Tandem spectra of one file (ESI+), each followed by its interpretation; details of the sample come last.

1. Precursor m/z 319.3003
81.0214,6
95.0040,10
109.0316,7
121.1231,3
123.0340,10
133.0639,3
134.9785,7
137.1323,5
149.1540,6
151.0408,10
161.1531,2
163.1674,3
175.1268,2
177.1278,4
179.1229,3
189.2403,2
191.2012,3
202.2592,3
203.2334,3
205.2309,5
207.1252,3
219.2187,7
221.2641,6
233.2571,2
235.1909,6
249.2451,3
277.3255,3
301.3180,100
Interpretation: The ion is C22H39O+. This scan alone may not settle the call. Some main peaks are unassigned, so the spectrum may be mixed. Eluted at 31.6 min.

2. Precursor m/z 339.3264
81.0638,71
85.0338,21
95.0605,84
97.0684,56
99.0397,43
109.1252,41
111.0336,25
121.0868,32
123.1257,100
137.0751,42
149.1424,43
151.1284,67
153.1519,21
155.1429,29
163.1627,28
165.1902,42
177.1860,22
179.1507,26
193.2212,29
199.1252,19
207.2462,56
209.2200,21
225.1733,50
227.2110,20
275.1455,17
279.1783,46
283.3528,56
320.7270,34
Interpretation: Ion formula probably C22H43O2+. Some main peaks are unassigned, so the spectrum may be mixed. Eluted at 30.8 min.

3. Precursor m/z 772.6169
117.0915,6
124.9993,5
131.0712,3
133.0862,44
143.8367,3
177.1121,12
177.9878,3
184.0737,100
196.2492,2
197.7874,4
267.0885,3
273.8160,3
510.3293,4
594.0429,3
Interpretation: Fragments with one fitting formula: 133.0862 C6H13O3+, 117.0915 C6H13O2+. Eluted at 31.6 min.

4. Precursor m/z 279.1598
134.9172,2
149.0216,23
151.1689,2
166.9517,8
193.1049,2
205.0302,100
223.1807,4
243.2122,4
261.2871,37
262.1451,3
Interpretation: The ion is C16H23O4+. This scan alone may not settle the call. Some main peaks are unassigned, so the spectrum may be mixed. Eluted at 31.4 min.

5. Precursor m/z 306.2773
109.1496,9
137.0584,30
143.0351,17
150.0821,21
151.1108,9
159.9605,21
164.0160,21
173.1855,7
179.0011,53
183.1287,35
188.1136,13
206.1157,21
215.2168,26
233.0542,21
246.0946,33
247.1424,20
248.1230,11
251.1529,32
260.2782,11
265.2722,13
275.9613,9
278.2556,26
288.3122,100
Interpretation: Ion formula probably C18H37NNaO+. This ion alone may not settle the call. Some main peaks are unassigned, so the spectrum may be mixed. Eluted at 30.6 min.

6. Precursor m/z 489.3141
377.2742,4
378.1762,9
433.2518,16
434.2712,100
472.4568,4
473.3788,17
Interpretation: The ion is C29H46O4P+. This scan alone may not settle the call. Eluted at 31.1 min.

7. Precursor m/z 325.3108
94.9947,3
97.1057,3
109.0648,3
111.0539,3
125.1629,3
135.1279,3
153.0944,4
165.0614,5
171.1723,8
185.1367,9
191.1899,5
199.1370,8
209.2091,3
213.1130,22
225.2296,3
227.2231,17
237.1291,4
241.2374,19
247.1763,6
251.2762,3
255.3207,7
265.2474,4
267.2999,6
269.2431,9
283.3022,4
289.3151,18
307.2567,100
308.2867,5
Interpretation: The ion is C21H41O2+. This scan alone may not settle the call. Some main peaks are unassigned, so the spectrum may be mixed. Eluted at 30.6 min.

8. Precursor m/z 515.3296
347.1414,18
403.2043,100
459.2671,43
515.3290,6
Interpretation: C31H48O4P+; most likely C31H47O4P as [M+H]+. No structure assigned. Eluted at 31.0 min.
Peak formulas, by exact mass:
- 347.1414 C19H24O4P+
- 403.2043 C23H32O4P+
- 459.2671 C27H40O4P+
- 515.3290 precursor

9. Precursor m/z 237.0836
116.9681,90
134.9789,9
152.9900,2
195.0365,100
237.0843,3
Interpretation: Likely calcium adduct ion: CaC8H21O3S+. Eluted at 31.0 min.

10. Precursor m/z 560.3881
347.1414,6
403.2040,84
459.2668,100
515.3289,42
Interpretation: Formula candidates: C33H55NO4P+, score 0.16. Mass differences fit C2H7N to 515.3289. Eluted at 31.3 min.

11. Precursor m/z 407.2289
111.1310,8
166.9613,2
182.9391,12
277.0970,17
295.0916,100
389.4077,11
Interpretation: The ion is C20H39O4S2+. This scan alone may not settle the call. Some main peaks are unassigned, so the spectrum may be mixed. Eluted at 31.1 min.

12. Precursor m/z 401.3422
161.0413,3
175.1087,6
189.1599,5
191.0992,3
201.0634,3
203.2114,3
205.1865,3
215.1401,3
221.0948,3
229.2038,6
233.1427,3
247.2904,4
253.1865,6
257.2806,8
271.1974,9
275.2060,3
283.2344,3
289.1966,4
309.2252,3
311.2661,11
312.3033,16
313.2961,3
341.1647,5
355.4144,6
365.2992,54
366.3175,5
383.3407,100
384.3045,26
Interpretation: The ion is C27H45O2+. This scan alone may not settle the call. Some main peaks are unassigned, so the spectrum may be mixed. Eluted at 30.9 min.

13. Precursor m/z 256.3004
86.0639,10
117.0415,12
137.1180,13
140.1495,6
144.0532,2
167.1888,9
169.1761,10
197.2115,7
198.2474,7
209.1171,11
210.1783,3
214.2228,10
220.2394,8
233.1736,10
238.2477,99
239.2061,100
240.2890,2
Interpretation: Ion formula probably C17H38N+. Some main peaks are unassigned, so the spectrum may be mixed. Eluted at 30.7 min.

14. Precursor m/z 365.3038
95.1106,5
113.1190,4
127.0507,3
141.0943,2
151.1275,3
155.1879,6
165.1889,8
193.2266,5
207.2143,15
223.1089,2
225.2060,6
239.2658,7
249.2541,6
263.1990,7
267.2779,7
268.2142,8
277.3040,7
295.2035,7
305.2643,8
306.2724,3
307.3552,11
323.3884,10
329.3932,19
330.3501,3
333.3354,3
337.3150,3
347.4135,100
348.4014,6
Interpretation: Ion formula probably C23H41O3+. This scan alone may not settle the call. Some main peaks are unassigned, so the spectrum may be mixed. Eluted at 30.8 min.

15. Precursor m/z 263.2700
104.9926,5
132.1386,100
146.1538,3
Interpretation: Ion formula probably C14H35N2O2+. Eluted at 31.0 min.
Peak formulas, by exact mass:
- 132.1386 C7H18NO+

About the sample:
Sample origin: Homo sapiens
Mass spectrometer: LTQ Orbitrap Velos
Preparation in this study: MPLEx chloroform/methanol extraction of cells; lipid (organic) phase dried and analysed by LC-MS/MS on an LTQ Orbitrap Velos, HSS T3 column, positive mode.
Time: 48 h
Treatment: mock infection (no virus)
Material: primary lung fibroblasts
Method: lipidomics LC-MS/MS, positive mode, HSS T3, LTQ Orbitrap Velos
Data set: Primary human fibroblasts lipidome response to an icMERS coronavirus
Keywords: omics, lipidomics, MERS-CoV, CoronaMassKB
